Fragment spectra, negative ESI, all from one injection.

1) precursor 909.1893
big peaks, over 30% at m/z 109.0296 [C6H5O2-] 133.0297 [C8H5O2-] 135.0454 [C8H7O2-] 321.0406 353.0669 [C19H13O7-].
mid-size peaks, 10 to 30% at m/z 161.0246 [C9H5O3-] 179.0354 [C9H7O4-] 231.0295 [C12H7O5-] 277.0504 [C17H9O4-] 293.0460 [C17H9O5-] 295.0612 [C17H11O5-] 339.0514 [C18H11O7-] 519.0941 [C27H19O11-] 551.1198 [C28H23O12-].
Call: Best ion formula, uncertain: C46H37O20-. (p = 0.69). CE 27.5.

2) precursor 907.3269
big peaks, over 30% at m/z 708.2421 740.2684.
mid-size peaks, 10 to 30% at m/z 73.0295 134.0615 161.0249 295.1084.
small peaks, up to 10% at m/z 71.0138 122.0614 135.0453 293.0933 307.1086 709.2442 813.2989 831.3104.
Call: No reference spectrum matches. No confident formula. By mass alone: 122.0614 C7H8NO-, 73.0295 C3H5O2-, 71.0138 C3H3O2-. CE 27.5.

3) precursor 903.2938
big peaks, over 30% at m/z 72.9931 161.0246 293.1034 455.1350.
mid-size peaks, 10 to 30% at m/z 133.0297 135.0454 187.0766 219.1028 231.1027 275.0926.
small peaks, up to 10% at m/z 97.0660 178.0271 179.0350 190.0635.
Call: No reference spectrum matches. No confident formula. By mass alone: 97.0660 C6H9O-, 72.9931 C2HO3-. CE 27.5.

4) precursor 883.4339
big peaks, over 30% at m/z 503.3386 [C30H47O6-].
mid-size peaks, 10 to 30% at m/z 545.3489 [C32H49O7-].
small peaks, up to 10% at m/z 455.3190 504.3419 677.3901 [C37H57O11-].
Call: Best ion formula, uncertain: C44H67O18-. (p = 0.51). CE 27.5.

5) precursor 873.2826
big peaks, over 30% at m/z 161.0246 [C9H5O3-] 359.0775 [C18H15O8-].
mid-size peaks, 10 to 30% at m/z 72.9931 [C2HO3-] 133.0297 [C8H5O2-] 135.0454 [C8H7O2-] 179.0352 [C9H7O4-] 197.0456 [C9H9O5-].
small peaks, up to 10% at m/z 123.0454 [C7H7O2-] 469.2086 [C23H33O10-].
Call: Best ion formula, uncertain: C42H49O20-. (p = 0.68). CE 27.5.

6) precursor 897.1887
big peaks, over 30% at m/z 109.0296 [C6H5O2-] 185.0245 295.0615 [C17H11O5-].
mid-size peaks, 10 to 30% at m/z 72.9932 [C2HO3-] 135.0454 [C8H7O2-] 159.0451 [C10H7O2-] 339.0511 [C18H11O7-] 493.1146 [C26H21O10-].
small peaks, up to 10% at m/z 157.0298 173.0247 179.0352 [C9H7O4-] 186.0320 203.0355 [C11H7O4-] 313.0725 [C17H13O6-].
Call: Likely formula C45H38O20 ([M-H]-, ion C45H37O20-). (p = 0.76). CE 27.5.

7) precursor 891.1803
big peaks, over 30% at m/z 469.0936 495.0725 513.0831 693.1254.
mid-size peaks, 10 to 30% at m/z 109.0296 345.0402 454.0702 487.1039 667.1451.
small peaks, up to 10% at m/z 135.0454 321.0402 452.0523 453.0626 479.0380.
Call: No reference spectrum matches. No confident formula. By mass alone: 109.0296 C6H5O2-. CE 27.5.

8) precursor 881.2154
big peaks, over 30% at m/z 135.0455 [C8H7O2-] 161.0246 [C9H5O3-] 359.0768 [C18H15O8-].
mid-size peaks, 10 to 30% at m/z 72.9931 [C2HO3-] 133.0297 [C8H5O2-] 179.0352 [C9H7O4-] 197.0457 [C9H9O5-] 323.0776 [C15H15O8-] 521.1307 [C24H25O13-].
small peaks, up to 10% at m/z 69.0524 123.0454 [C7H7O2-] 162.0282 360.0797.
Call: Best ion formula, uncertain: C42H41O21-. (p = 0.63). CE 27.5.

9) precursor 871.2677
big peaks, over 30% at m/z 161.0246 [C9H5O3-] 359.0776 [C18H15O8-].
mid-size peaks, 10 to 30% at m/z 72.9932 [C2HO3-] 133.0298 [C8H5O2-] 135.0454 [C8H7O2-] 179.0352 [C9H7O4-] 197.0457 [C9H9O5-].
small peaks, up to 10% at m/z 123.0454 [C7H7O2-] 245.1184 [C15H17O3-].
Call: Best ion formula, uncertain: C42H47O20-. (p = 0.83). CE 27.5.

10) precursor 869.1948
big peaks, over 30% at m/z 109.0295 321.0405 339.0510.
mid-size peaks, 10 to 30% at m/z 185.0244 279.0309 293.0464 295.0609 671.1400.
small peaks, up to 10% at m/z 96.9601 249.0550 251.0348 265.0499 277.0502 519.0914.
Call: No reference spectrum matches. No confident formula. By mass alone: 109.0295 C6H5O2-. CE 27.5.

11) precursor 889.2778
big peaks, over 30% at m/z 134.0376 [C8H6O2-•] 233.0457 [C12H9O5-] 307.0464 [C14H11O8-].
mid-size peaks, 10 to 30% at m/z 112.9882 [C4HO4-] 175.0402 [C10H7O3-] 193.0514 [C10H9O4-].
small peaks, up to 10% at m/z 135.0455 [C8H7O2-] 149.0610 [C9H9O2-] 160.0164 161.0252 [C9H5O3-] 162.0325 178.0270 190.0271 205.0505 [C11H9O4-].
Call: Best ion formula, uncertain: C42H49O21-. (p = 0.63). CE 27.5.

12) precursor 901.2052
big peaks, over 30% at m/z 109.0297 [C6H5O2-] 149.0246 [C8H5O3-] 193.0144 [C9H5O5-] 267.0301 285.0410 [C15H9O6-] 501.1049 [C24H21O12-] 593.1312 [C30H25O13-].
mid-size peaks, 10 to 30% at m/z 125.0247 [C6H5O3-] 164.0118 165.0195 [C8H5O4-] 167.0355 [C8H7O4-] 531.1149 [C25H23O13-] 549.1256 [C25H25O14-] 611.1401 [C30H27O14-].
Call: Best ion formula, uncertain: C41H41O23-. (p = 0.63). CE 27.5.

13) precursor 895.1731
big peaks, over 30% at m/z 109.0297 [C6H5O2-] 185.0246 295.0608 [C17H11O5-] 321.0406 339.0515 [C18H11O7-] 455.0783 [C26H15O8-] 519.0927 [C27H19O11-] 653.1308 [C35H25O13-].
mid-size peaks, 10 to 30% at m/z 135.0454 [C8H7O2-] 161.0250 [C9H5O3-] 277.0500 279.0303 293.0464 [C17H9O5-] 499.0666 [C27H15O10-].
Call: Likely formula C45H36O20 ([M-H]-, ion C45H35O20-). Class: 2-arylbenzofuran flavonoids. (p = 0.85). CE 27.5.

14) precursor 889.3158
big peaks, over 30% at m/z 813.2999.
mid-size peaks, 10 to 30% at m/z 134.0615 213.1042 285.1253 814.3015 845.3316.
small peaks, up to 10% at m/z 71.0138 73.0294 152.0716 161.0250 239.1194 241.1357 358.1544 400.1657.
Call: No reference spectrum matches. No confident formula. By mass alone: 152.0716 C8H10NO2-, 73.0294 C3H5O2-, 71.0138 C3H3O2-. CE 27.5.

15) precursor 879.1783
big peaks, over 30% at m/z 109.0296 [C6H5O2-] 185.0246 279.0302 295.0617 [C17H11O5-] 321.0406 339.0514 [C18H11O7-] 519.0931 [C27H19O11-].
mid-size peaks, 10 to 30% at m/z 135.0454 [C8H7O2-] 161.0251 [C9H5O3-] 179.0350 [C9H7O4-] 249.0566 [C16H9O3-] 277.0511 [C17H9O4-] 293.0460 [C17H9O5-] 322.0446.
Call: Likely formula C45H36O19 ([M-H]-, ion C45H35O19-). (p = 0.81). CE 27.5.

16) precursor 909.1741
big peaks, over 30% at m/z 300.0278 [C15H8O7-•] 505.0994 [C23H21O13-].
mid-size peaks, 10 to 30% at m/z 255.0302 271.0251 301.0353 [C15H9O7-].
small peaks, up to 10% at m/z 151.0039 178.9991 243.0298 [C13H7O5-] 506.1017.
Call: [M-H]- of C42H38O23; a weak lead is O=c1c(OC2OC(CO)C(O)C(O)C2O)c(-c2ccc(O)c(Oc3cc(-c4oc5cc(O)cc(O)c5c(=O)c4OC4OC(CO)C(O)C(O)C4O)ccc3O)c2)oc2cc(O)cc(O)c12 or something close to it. (p = 0.69). CE 27.5.
Ranked candidates for C42H38O23 [M-H]-: O=c1c(OC2OC(CO)C(O)C(O)C2O)c(-c2ccc(O)c(Oc3cc(-c4oc5cc(O)cc(O)c5c(=O)c4OC4OC(CO)C(O)C(O)C4O)ccc3O)c2)oc2cc(O)cc(O)c12 (69%); not listed (31%)

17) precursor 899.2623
big peaks, over 30% at m/z 135.0454 [C8H7O2-] 137.0246 [C7H5O3-] 179.0352 [C9H7O4-] 207.0301 [C10H7O5-] 225.0406 [C10H9O6-].
mid-size peaks, 10 to 30% at m/z 109.0297 [C6H5O2-] 148.0169 387.0731 [C19H15O9-].
small peaks, up to 10% at m/z 69.0897 134.0376 161.0246 [C9H5O3-] 175.0042 321.0395 467.1917 [C23H31O10-].
Call: Best ion formula, uncertain: C43H47O21-. (p = 0.60). CE 27.5.

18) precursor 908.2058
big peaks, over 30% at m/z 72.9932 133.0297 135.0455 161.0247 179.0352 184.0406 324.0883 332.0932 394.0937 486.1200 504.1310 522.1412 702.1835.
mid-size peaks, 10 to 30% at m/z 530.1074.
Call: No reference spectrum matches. No confident formula. By mass alone: 72.9932 C2HO3-. CE 27.5.

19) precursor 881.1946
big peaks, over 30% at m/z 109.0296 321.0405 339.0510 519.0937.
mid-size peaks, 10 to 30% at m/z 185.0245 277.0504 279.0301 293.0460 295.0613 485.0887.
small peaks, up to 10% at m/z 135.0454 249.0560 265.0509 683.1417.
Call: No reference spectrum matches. No confident formula. By mass alone: 109.0296 C6H5O2-. CE 27.5.

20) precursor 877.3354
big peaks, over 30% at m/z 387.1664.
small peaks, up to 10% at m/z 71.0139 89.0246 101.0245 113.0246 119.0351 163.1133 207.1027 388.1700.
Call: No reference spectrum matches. No confident formula. By mass alone: 101.0245 C4H5O3-, 89.0246 C3H5O3-, 71.0139 C3H3O2-. CE 27.5.

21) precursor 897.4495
big peaks, over 30% at m/z 487.3433 [C30H47O5-].
mid-size peaks, 10 to 30% at m/z 101.0245 [C4H5O3-] 529.3539 [C32H49O6-].
small peaks, up to 10% at m/z 69.0917 71.0140 [C3H3O2-] 73.0294 [C3H5O2-] 109.0295 [C6H5O2-] 185.0246 203.0567 [C8H11O6-] 263.0770 [C10H15O8-] 321.0409 339.0505 [C18H11O7-] 488.3449 733.4182 [C40H61O12- (C5H8O6 lost)].
Call: Likely formula C45H70O18 ([M-H]-, ion C45H69O18-). (p = 0.86). CE 27.5.

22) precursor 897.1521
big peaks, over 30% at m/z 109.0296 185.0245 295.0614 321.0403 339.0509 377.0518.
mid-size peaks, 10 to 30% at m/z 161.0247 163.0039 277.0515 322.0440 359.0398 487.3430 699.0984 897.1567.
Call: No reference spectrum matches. No confident formula. By mass alone: 109.0296 C6H5O2-. CE 27.5.

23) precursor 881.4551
big peaks, over 30% at m/z 471.3483 [C30H47O4-].
mid-size peaks, 10 to 30% at m/z 101.0245 [C4H5O3-].
small peaks, up to 10% at m/z 71.0139 [C3H3O2-] 73.0295 [C3H5O2-] 161.0244 203.0566 [C8H11O6-] 472.3508 513.3587.
Call: Best ion formula, uncertain: C45H69O17-. (p = 0.68). CE 27.5.

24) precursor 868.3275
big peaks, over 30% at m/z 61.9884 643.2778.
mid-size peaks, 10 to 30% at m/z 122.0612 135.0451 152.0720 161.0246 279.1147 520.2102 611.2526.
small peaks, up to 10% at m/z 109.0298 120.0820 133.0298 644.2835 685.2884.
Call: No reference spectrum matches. No confident formula. By mass alone: 152.0720 C8H10NO2-, 122.0612 C7H8NO-, 120.0820 C8H10N-, 109.0298 C6H5O2-. CE 27.5.

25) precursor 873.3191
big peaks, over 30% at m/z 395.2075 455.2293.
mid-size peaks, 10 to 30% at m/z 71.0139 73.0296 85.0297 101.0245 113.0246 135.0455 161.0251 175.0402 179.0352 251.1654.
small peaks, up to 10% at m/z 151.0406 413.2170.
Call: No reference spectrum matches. No confident formula. By mass alone: 113.0246 C5H5O3-, 101.0245 C4H5O3-, 85.0297 C4H5O2-, 73.0296 C3H5O2-, 71.0139 C3H3O2-. CE 27.5.

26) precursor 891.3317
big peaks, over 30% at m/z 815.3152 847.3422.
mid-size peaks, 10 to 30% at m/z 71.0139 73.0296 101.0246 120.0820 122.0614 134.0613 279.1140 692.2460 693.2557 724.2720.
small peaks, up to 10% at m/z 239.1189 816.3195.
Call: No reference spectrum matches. No confident formula. Neutral losses: CO2 to 847.3422. By mass alone: 122.0614 C7H8NO-, 120.0820 C8H10N-, 101.0246 C4H5O3-, 73.0296 C3H5O2-, 71.0139 C3H3O2-. CE 27.5.

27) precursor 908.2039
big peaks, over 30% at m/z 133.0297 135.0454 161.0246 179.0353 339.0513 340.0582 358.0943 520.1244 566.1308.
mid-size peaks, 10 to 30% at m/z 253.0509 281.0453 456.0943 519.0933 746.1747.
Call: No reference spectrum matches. No confident formula. CE 27.5.

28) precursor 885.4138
big peaks, over 30% at m/z 71.0139 [C3H3O2-] 73.0296 [C3H5O2-] 85.0297 [C4H5O2-] 101.0245 [C4H5O3-] 113.0243 [C5H5O3-] 439.2341 [C23H35O8-].
mid-size peaks, 10 to 30% at m/z 89.0244 [C3H5O3-] 135.0453 [C8H7O2-] 161.0244 [C9H5O3-] 161.0456 [C6H9O5-] 315.1810 [C16H27O6-] 357.1934 [C18H29O7-] 397.2240 [C21H33O7-] 488.3466.
Call: Best ion formula, uncertain: C43H65O19-. (p = 0.78). CE 27.5.

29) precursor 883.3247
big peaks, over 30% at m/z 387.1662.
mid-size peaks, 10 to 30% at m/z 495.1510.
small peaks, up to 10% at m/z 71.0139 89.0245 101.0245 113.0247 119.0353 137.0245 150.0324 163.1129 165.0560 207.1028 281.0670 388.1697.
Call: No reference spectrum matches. No confident formula. By mass alone: 101.0245 C4H5O3-, 89.0245 C3H5O3-, 71.0139 C3H3O2-. CE 27.5.
